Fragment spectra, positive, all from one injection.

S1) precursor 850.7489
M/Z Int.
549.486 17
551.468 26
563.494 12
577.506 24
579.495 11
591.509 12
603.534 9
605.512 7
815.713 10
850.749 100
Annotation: Tentative composition C52H100NO7+. Likely class: Glycerolipids. RT = 9.2 min.
Peaks:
  549.486 C35H65O4+
  551.468 C34H63O5+
  563.494 C35H65NO4+•
  579.495 C36H67O5+
  603.534 C39H71O4+
  605.512 C38H69O5+
  815.713 C52H95O6+ (loss of H2O + NH3)
  850.749 precursor

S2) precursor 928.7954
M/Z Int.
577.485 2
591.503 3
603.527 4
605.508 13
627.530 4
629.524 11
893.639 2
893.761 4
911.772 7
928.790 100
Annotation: Mass differences fit NH3 to 911.772, H2O + NH3 to 893.761. No confident formula. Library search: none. RT = 9.5 min

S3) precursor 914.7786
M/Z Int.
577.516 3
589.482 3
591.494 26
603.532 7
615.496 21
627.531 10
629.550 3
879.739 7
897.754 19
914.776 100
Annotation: Tentative composition C57H104NO7+. RT = 9.5 min.
Peaks:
  577.516 C37H69O4+
  589.482 C37H65O5+
  591.494 C37H67O5+
  603.532 C39H71O4+
  615.496 C39H67O5+
  627.531 C41H71O4+
  629.550 C41H73O4+
  879.739 C57H99O6+ (loss of H2O + NH3)
  897.754 C57H101O7+ (loss of NH3)
  914.776 precursor

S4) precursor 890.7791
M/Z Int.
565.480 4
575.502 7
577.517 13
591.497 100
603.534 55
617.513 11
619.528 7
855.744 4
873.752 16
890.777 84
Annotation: Tentative composition C55H104NO7+. RT = 9.6 min.
Peaks:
  575.502 C37H67O4+
  577.517 C37H69O4+
  591.497 C37H67O5+
  603.534 C39H71O4+
  617.513 C39H69O5+
  619.528 C39H71O5+
  873.752 C55H101O7+ (loss of NH3)
  890.777 precursor

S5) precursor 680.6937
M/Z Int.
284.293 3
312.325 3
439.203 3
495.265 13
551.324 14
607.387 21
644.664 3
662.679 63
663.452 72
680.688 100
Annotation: The ion is C44H90NO3+. RT = 9.4 min

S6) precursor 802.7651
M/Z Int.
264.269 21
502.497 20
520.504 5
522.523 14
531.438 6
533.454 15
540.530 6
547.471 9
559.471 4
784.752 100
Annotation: Likely formula C52H99NO4 ([M+H]+, ion C52H100NO4+). RT = 9.6 min.
Peaks:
  264.269 C18H34N+
  502.497 C34H64NO+
  522.523 C34H68NO2+
  533.454 C34H61O4+
  547.471 C35H63O4+
  784.752 C52H98NO3+ (loss of H2O)
Chance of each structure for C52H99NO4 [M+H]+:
  CCCCCCCCC=CCCCCCCCC(=O)OCC(NC(=O)CCCCCCCCCCCCCCC)C(O)C=CCCCCCCCCCCCCC, p=0.37
  CCCCCCCCC=CCCCCCCCC(=O)NC(COC(=O)CCCCCCCCCCCCCCC)C(O)C=CCCCCCCCCCCCCC, p=0.06
  not listed, p=0.57

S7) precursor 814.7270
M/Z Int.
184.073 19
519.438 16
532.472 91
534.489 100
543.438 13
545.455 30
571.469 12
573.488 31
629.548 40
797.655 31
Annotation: Tentative composition C52H96NO5+. RT = 9.4 min.
Peaks:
  184.073 C9H12O4+•
  519.438 C33H59O4+
  532.472 C34H62NO3+
  534.489 C34H64NO3+
  543.438 C35H59O4+
  545.455 C35H61O4+
  571.469 C37H63O4+
  573.488 C37H65O4+
  629.548 C41H73O4+

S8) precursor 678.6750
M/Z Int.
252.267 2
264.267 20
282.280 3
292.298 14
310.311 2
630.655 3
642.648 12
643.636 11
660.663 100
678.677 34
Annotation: A weak lead: Cer 44:1;O2, C44H87NO3, [M+H]+. RT = 9.3 min.
Peaks:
  264.267 C18H34N+
  292.298 C20H38N+
  643.636 C44H83O2+ (loss of H2O + NH3)
  660.663 C44H86NO2+ (loss of H2O)
  678.677 precursor

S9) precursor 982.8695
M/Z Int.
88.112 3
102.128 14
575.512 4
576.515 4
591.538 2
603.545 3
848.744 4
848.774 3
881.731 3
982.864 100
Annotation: By mass alone: 102.128 C6H16N+, 88.112 C5H14N+. No confident formula. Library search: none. RT = 10.4 min

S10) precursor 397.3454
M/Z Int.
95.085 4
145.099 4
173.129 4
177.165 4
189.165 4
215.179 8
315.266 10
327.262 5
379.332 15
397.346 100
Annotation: The ion is C28H45O+. RT = 9.7 min

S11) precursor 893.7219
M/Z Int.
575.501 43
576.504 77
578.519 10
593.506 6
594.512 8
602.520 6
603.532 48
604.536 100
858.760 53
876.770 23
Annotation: Tentative composition C55H98NaO7+. RT = 9.5 min

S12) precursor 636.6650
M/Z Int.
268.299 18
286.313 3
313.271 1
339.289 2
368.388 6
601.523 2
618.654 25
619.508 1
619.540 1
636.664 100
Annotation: [M+H]+ of C42H85NO2; a weak lead is N-[(2S,3R)-3-hydroxyoctadecan-2-yl]tetracosanamide, CCCCCCCCCCCCCCCCCCCCCCCC(=O)NC(C)C(O)CCCCCCCCCCCCCCC or something close to it. RT = 9.3 min.
Peaks:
  268.299 C18H38N+
  368.388 C24H50NO+
  618.654 C42H84NO+ (loss of H2O)
  636.664 precursor
Chance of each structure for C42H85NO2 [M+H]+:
  N-[(2S,3R)-3-hydroxyoctadecan-2-yl]tetracosanamide, CCCCCCCCCCCCCCCCCCCCCCCC(=O)NC(C)C(O)CCCCCCCCCCCCCCC, p=0.53
  N-(1-hydroxyoctadecan-2-yl)tetracosanamide, CCCCCCCCCCCCCCCCCCCCCCCC(=O)NC(CO)CCCCCCCCCCCCCCCC, p=0.05
  not listed, p=0.42

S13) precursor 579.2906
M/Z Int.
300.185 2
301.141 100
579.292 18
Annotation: Tentative composition C32H44NaO8+. RT = 11.2 min

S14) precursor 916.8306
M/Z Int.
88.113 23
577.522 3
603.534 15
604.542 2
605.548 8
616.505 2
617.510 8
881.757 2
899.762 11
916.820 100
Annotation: The ion is C58H110NO6+. RT = 10.2 min

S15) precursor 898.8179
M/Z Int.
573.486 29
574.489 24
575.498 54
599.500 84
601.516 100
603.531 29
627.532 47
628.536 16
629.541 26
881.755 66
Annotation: Tentative composition C58H108NO5+. This ion alone may not settle the call. RT = 10.2 min.
Peaks:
  573.486 C37H65O4+
  599.500 C39H67O4+
  601.516 C39H69O4+
  603.531 C39H71O4+
  627.532 C41H71O4+
  629.541 C40H71NO4+•

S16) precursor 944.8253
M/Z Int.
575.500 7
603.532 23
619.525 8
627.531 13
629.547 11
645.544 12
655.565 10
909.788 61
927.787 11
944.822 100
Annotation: Likely formula C59H106O7 ([M+NH4]+, ion C59H110NO7+). RT = 9.6 min.
Peaks:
  575.500 C37H67O4+
  603.532 C39H71O4+
  619.525 C39H71O5+
  627.531 C41H71O4+
  629.547 C41H73O4+
  645.544 C41H73O5+
  655.565 C43H75O4+
  909.788 C59H105O6+ (loss of H2O + NH3)
  944.822 precursor

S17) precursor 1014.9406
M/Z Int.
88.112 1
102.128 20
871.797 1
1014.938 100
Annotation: Tentative composition C65H124NO6+. RT = 10.9 min

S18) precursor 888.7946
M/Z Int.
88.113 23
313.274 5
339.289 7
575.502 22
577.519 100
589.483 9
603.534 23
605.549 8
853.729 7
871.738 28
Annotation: Likely formula C56H102O6 ([M+NH4]+, ion C56H106NO6+). RT = 10.0 min.
Peaks:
  313.274 C19H37O3+
  339.289 C21H39O3+
  575.502 C37H67O4+
  577.519 C37H69O4+
  589.483 C37H65O5+
  603.534 C39H71O4+
  605.549 C39H73O4+

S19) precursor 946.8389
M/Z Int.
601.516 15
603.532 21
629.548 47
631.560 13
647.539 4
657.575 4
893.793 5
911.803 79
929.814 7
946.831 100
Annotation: Mass differences fit H2O + NH3 to 911.803. No confident formula. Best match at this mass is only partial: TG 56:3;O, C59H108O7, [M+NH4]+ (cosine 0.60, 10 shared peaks). RT = 9.7 min

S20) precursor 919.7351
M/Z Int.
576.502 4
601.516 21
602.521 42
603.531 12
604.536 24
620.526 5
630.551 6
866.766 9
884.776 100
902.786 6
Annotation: The ion is C57H100NaO7+. This ion alone may not settle the call. RT = 9.5 min

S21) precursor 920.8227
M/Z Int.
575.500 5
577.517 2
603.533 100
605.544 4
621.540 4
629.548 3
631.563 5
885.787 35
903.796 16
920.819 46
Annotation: Tentative composition C57H110NO7+. RT = 9.6 min.
Peaks:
  575.500 C37H67O4+
  603.533 C39H71O4+
  621.540 C39H73O5+
  631.563 C41H75O4+
  885.787 C57H105O6+ (loss of H2O + NH3)
  903.796 C57H107O7+ (loss of NH3)
  920.819 precursor

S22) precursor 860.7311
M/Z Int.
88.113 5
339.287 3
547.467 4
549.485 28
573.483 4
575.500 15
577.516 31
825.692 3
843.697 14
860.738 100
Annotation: Tentative composition C53H98NO7+. RT = 9.7 min.
Peaks:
  339.287 C21H39O3+
  549.485 C35H65O4+
  573.483 C37H65O4+
  575.500 C37H67O4+
  577.516 C37H69O4+
  825.692 C53H93O6+ (loss of H2O + NH3)
  860.738 precursor

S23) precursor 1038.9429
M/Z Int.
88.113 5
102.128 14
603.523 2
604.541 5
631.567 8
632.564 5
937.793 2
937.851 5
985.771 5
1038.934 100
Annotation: Tentative composition C67H124NO6+. RT = 10.8 min.
Peaks:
  603.523 C38H69NO4+•
  604.541 C39H72O4+•
  631.567 C41H75O4+
  632.564 C40H74NO4+
  937.851 C62H113O5+
  1038.934 precursor

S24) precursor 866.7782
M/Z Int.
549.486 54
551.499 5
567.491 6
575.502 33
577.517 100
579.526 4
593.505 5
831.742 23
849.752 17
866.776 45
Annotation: Likely formula C53H100O7 ([M+NH4]+, ion C53H104NO7+). Likely class: Glycerolipids. RT = 9.5 min.
Peaks:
  549.486 C35H65O4+
  551.499 C35H67O4+
  577.517 C37H69O4+
  831.742 C53H99O6+ (loss of H2O + NH3)
  849.752 C53H101O7+ (loss of NH3)
  866.776 precursor

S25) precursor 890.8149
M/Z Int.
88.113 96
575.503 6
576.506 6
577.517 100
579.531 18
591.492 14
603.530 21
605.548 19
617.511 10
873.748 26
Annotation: The ion is C56H108NO6+. Likely class: Glycerolipids. A better scan would help confirm this. RT = 10.2 min.
Peaks:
  575.503 C37H67O4+
  577.517 C37H69O4+
  579.531 C37H71O4+
  603.530 C39H71O4+
  605.548 C39H73O4+

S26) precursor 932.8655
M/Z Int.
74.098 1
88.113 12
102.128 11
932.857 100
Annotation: Tentative composition C59H114NO6+. RT = 10.4 min

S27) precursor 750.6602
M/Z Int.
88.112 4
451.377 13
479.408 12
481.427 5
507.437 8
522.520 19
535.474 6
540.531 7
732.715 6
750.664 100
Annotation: The ion is C46H88NO6+. Likely class: Glycerolipids. RT = 9.4 min.
Peaks:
  451.377 C28H51O4+
  479.408 C30H55O4+
  481.427 C30H57O4+
  507.437 C32H59O4+
  535.474 C34H63O4+
  540.531 C34H70NO3+
  750.664 precursor

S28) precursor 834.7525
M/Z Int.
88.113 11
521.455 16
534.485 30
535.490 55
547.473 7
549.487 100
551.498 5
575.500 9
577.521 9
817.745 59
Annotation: Tentative composition C52H100NO6+. Likely class: Glycerolipids. A better scan would help confirm this. RT = 9.6 min.
Peaks:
  521.455 C33H61O4+
  534.485 C34H64NO3+
  547.473 C35H63O4+
  549.487 C35H65O4+
  575.500 C37H67O4+
  577.521 C37H69O4+
  817.745 C52H99NO5+•

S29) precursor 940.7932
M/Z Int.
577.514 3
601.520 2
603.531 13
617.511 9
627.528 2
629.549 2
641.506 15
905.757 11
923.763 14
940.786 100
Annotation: Mass differences fit NH3 to 923.763, H2O + NH3 to 905.757. No confident formula. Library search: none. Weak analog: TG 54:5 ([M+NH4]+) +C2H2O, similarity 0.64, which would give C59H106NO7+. RT = 9.6 min

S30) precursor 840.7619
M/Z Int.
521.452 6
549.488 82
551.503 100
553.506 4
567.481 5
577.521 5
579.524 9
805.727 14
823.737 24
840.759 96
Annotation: Mass differences fit NH3 to 823.737, H2O + NH3 to 805.727. No confident formula. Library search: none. RT = 9.4 min

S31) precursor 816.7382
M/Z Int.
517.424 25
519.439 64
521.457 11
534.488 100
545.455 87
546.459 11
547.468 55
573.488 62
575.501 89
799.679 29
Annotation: Tentative composition C52H98NO5+. RT = 9.6 min.
Peaks:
  517.424 C33H57O4+
  519.439 C33H59O4+
  521.457 C33H61O4+
  534.488 C34H64NO3+
  545.455 C35H61O4+
  547.468 C35H63O4+
  573.488 C37H65O4+
  575.501 C37H67O4+

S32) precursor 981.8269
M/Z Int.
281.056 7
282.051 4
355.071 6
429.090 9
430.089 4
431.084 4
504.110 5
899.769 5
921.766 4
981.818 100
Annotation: Tentative composition C61H109N2O7+. This ion alone may not settle the call. RT = 9.6 min

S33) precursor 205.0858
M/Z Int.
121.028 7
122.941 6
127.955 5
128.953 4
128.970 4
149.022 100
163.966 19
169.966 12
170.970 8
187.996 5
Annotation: Tentative composition C12H13O3+. May be an in-source fragment. RT = 11.0 min

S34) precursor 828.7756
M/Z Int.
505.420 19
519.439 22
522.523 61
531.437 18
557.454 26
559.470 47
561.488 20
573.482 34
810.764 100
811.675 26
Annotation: Likely formula C54H101NO4 ([M+H]+, ion C54H102NO4+). RT = 9.7 min.
Peaks:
  519.439 C33H59O4+
  522.523 C34H68NO2+
  531.437 C34H59O4+
  559.470 C36H63O4+
  561.488 C36H65O4+
  810.764 C54H100NO3+ (loss of H2O)
Chance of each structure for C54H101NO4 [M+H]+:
  CCCCCCCCC=CCCCCCCCC(=O)NC(COC(=O)CCCCCCCC=CCCCCCCCC)C(O)C=CCCCCCCCCCCCCC, p=0.10
  not listed, p=0.90

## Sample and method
Sample metadata: method: positive mode QTOF lipidomics; run type: pooled QC
Study: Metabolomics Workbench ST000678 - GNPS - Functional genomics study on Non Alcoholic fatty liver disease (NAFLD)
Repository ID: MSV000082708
